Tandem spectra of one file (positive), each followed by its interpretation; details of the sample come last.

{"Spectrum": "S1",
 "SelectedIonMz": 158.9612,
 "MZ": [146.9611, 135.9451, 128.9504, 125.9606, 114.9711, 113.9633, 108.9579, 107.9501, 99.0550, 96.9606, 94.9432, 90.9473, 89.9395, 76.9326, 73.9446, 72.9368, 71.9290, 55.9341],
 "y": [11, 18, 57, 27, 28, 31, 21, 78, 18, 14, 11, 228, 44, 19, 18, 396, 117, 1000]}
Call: Likely inorganic or metal-containing ion. Retention time: 1.3 min.

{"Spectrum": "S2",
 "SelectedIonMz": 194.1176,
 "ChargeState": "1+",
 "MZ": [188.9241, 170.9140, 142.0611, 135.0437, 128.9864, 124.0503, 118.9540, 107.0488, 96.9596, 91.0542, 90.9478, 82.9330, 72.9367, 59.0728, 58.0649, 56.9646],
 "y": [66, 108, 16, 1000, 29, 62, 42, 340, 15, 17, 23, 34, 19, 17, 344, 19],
 "assignment": ["", "", "", "C8H7O2+ loss of C3H9N", "", "", "", "C7H7O+ loss of C4H9NO", "", "", "", "", "", "", "C3H8N+", ""]}
Call: Tentatively (4-carboxyphenyl)methyl-trimethylazanium, C[N+](C)(C)Cc1ccc(C(=O)O)cc1 or a related isomer (C11H16NO2, [M]+). Retention time: 1.2 min.
Possible structures for C11H16NO2 [M]+ (probability): (4-carboxyphenyl)methyl-trimethylazanium, C[N+](C)(C)Cc1ccc(C(=O)O)cc1: 45% | (3-carboxyphenyl)methyl-trimethylazanium, C[N+](C)(C)Cc1cccc(C(=O)O)c1: 6% | other: 49%

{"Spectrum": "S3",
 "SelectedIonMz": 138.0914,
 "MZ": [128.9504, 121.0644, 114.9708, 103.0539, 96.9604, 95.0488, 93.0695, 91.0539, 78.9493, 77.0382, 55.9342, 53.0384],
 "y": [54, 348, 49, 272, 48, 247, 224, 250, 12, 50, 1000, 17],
 "assignment": ["", "C8H9O+ loss of NH3", "", "C8H7+ loss of H2O + NH3", "", "C6H7O+ loss of C2H5N", "C7H9+ loss of CH3NO", "C7H7+ loss of CH5NO", "", "C6H5+ loss of C2H7NO", "", ""]}
Call: The ion is C8H12NO+. Likely class: Benzene and substituted derivatives. Retention time: 1.2 min.

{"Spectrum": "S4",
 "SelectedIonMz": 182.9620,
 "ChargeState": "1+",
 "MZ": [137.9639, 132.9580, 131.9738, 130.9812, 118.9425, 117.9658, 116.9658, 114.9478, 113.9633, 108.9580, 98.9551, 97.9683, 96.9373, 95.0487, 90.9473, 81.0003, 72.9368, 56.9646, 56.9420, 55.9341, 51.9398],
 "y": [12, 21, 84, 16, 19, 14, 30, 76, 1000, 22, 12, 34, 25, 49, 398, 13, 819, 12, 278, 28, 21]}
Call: Likely inorganic or metal-containing ion. Retention time: 1.3 min.

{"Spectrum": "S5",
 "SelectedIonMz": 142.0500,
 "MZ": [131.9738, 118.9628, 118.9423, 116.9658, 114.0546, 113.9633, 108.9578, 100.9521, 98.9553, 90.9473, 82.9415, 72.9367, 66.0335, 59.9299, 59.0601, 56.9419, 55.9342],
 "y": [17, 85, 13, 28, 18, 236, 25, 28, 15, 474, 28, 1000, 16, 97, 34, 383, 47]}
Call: Ion formula probably C6H8NO3+. Possibly formed in the source. Much of the strong signal is not assigned to this ion. Retention time: 1.2 min.

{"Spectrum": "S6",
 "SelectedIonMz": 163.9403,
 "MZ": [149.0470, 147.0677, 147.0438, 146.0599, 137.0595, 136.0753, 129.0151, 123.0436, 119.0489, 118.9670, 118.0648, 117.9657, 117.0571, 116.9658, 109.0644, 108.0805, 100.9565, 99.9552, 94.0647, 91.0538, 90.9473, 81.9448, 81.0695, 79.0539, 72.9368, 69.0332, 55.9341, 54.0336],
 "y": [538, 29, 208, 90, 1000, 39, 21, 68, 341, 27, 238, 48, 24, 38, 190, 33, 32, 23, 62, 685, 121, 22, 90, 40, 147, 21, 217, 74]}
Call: Likely inorganic or metal-containing ion. A better scan would help confirm this. Retention time: 1.2 min.

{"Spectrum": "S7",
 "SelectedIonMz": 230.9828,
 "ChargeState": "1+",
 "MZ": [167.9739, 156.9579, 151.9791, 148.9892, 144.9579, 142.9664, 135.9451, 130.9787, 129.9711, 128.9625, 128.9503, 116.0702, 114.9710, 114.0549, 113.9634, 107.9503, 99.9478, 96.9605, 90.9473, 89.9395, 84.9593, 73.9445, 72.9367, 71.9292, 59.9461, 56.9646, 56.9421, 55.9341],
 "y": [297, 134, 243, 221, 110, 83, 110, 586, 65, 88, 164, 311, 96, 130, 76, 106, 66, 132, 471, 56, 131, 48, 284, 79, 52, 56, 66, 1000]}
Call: Likely inorganic or metal-containing ion. Retention time: 1.3 min.

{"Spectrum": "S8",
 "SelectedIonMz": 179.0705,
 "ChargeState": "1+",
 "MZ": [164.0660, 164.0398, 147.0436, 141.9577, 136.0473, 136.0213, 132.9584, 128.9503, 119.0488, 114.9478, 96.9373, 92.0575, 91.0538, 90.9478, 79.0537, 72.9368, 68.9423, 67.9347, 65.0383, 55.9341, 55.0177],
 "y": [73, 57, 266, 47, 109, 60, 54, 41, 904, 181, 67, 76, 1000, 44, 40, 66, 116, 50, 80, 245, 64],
 "assignment": ["", "", "C9H7O2+ loss of CH4O", "", "", "", "", "", "C8H7O+ loss of C2H4O2", "", "", "", "C7H7+ loss of C3H4O3", "", "", "", "", "", "C5H5+", "", "C3H3O+"]}
Call: Ion formula probably C10H11O3+. This spectrum alone may not be enough to confirm it. Retention time: 1.3 min.

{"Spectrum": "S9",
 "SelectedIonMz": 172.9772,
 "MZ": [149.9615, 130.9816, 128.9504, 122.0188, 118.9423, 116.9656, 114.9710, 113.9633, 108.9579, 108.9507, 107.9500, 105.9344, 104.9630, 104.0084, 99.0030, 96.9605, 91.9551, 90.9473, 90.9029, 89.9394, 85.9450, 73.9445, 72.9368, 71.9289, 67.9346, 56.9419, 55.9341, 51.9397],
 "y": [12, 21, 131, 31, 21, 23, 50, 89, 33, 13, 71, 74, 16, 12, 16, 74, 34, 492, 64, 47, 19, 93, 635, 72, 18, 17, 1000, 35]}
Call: Likely inorganic or metal-containing ion. Retention time: 1.3 min.

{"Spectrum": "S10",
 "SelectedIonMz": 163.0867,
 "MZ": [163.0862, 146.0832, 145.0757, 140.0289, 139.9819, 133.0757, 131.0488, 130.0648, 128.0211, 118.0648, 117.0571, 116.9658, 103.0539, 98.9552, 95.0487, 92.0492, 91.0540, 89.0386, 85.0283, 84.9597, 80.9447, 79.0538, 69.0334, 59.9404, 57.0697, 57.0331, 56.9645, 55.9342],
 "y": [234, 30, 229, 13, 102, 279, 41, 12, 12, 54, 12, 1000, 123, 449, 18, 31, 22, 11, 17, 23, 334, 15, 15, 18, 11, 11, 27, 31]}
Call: Ion formula probably C9H11N2O+. Much of the strong signal is not assigned to this ion. Retention time: 1.3 min.

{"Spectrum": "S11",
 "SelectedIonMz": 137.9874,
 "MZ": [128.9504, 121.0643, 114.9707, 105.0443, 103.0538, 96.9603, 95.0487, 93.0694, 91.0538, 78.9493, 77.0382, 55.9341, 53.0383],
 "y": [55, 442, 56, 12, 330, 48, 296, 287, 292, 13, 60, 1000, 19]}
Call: No confident formula. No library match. Retention time: 1.2 min.

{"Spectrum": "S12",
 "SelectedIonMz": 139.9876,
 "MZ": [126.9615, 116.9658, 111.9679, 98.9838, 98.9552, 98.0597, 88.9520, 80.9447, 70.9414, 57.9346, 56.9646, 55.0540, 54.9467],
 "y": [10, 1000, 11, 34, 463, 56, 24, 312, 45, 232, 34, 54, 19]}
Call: Likely inorganic or metal-containing ion. Retention time: 1.4 min.

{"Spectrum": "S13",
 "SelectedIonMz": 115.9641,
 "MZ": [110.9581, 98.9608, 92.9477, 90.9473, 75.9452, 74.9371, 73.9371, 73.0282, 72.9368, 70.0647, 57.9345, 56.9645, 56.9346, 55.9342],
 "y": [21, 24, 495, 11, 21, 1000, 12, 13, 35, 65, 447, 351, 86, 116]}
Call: Likely inorganic or metal-containing ion. Retention time: 1.3 min.

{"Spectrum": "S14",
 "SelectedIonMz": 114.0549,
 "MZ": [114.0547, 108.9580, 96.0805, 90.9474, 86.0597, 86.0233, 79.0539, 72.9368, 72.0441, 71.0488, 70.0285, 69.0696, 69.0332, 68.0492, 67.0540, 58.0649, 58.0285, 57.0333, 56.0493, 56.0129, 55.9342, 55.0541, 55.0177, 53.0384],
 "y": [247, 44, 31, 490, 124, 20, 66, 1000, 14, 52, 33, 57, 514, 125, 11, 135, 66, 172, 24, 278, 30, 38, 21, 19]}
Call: Ion formula probably C5H8NO2+. Retention time: 1.3 min.

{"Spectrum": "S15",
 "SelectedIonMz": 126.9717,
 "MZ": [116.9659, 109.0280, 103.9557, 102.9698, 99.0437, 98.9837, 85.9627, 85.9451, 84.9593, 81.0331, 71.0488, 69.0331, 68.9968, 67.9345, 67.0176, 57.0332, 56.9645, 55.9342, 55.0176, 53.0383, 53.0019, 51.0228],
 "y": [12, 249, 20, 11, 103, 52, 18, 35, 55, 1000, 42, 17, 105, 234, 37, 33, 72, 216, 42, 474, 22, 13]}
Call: Likely iron adduct ion: FeC3H5NO+. A better scan would help confirm this. Retention time: 1.2 min.

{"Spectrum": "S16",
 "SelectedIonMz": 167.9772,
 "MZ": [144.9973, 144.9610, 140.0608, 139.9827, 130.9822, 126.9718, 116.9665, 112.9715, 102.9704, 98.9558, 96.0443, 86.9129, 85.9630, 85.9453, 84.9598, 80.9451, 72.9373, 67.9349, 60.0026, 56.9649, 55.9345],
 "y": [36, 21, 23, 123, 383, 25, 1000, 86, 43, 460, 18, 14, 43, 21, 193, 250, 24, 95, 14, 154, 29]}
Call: Likely inorganic or metal-containing ion. Retention time: 1.3 min.

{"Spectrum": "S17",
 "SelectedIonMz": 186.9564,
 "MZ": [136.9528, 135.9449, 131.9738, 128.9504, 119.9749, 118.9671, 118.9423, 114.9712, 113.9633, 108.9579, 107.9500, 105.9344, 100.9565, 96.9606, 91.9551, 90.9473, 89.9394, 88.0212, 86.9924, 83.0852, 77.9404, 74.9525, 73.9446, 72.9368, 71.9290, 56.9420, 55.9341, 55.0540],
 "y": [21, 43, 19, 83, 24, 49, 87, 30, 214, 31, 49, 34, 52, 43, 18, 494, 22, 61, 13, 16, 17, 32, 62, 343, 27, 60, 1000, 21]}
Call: Likely inorganic or metal-containing ion. Retention time: 1.2 min.

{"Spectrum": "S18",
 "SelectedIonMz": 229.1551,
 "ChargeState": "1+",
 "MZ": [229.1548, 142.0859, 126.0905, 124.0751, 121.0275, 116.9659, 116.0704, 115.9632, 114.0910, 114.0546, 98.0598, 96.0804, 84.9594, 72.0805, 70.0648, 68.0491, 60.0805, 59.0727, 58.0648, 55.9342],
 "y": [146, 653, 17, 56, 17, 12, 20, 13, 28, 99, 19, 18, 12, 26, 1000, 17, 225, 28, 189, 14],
 "assignment": ["precursor", "C7H12NO2+ loss of C4H9NO", "", "C7H10NO+", "", "", "", "", "", "C5H8NO2+", "", "", "", "", "C4H8N+", "", "C3H10N+", "", "C3H8N+", ""]}
Call: Tentatively Tmap, CC(C(=O)N1CCCC1C(=O)[O-])[N+](C)(C)C (C11H21N2O3, [M]+). Likely class: Carboxylic acids and derivatives. Retention time: 1.2 min.
Possible structures for C11H20N2O3 [M]+ (probability): Tmap, CC(C(=O)N1CCCC1C(=O)[O-])[N+](C)(C)C: 69% | other: 31%

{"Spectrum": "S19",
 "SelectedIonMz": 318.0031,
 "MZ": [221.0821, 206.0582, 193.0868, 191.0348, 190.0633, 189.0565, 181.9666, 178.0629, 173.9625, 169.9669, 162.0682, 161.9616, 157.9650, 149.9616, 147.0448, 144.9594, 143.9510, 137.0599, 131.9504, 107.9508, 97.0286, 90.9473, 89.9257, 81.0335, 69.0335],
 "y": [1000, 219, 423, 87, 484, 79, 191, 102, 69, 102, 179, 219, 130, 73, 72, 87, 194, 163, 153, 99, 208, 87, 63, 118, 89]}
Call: By mass alone: 137.0599 C8H9O2+, 97.0286 C5H5O2+, 81.0335 C5H5O+, 69.0335 C4H5O+. No confident formula. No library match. Retention time: 1.2 min.

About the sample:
Species: Piper arboreum
Method: Orbitrap ID-X, LC-MS/MS
Data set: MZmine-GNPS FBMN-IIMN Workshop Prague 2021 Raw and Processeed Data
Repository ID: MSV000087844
